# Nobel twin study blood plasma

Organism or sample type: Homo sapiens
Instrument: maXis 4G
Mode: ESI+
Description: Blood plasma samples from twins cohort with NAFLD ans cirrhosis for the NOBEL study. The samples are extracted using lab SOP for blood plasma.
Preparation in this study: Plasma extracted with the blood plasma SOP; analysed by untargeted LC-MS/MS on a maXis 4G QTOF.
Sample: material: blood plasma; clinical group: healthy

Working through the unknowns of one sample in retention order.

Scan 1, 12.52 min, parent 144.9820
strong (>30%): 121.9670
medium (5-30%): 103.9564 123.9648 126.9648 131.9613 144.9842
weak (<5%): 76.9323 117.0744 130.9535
Likely inorganic or metal-containing ion.

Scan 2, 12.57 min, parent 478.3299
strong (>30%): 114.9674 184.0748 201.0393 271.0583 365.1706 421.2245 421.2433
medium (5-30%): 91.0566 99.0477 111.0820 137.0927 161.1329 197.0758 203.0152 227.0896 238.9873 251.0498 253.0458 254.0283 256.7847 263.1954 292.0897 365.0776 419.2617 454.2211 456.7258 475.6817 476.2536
Ion formula probably C24H49NO6P+. This scan alone may not settle the call.

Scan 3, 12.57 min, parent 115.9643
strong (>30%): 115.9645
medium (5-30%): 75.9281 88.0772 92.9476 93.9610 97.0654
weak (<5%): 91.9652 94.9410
Likely inorganic or metal-containing ion.

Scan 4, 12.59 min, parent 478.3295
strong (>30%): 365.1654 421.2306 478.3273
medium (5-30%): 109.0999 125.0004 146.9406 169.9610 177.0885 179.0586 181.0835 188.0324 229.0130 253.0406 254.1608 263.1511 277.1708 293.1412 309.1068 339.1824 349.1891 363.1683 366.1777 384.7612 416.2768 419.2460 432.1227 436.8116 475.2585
Ion formula probably C24H49NO6P+.

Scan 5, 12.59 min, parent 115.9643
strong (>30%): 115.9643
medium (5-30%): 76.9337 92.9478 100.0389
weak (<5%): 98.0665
Likely inorganic or metal-containing ion.

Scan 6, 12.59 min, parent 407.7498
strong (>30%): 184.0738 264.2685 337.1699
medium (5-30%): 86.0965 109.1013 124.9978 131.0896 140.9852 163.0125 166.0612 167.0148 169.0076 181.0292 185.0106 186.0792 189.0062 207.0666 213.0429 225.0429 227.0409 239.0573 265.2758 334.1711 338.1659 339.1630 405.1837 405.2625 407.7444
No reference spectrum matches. No formula scored well.

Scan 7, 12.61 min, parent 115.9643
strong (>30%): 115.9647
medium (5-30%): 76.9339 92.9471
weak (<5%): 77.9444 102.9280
Likely inorganic or metal-containing ion.

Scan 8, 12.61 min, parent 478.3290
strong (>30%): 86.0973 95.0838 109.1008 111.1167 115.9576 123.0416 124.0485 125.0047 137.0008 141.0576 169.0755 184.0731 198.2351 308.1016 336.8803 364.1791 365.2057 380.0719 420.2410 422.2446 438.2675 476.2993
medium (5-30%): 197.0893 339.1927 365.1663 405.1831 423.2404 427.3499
Ion formula probably C24H49NO6P+. This scan alone may not settle the call.
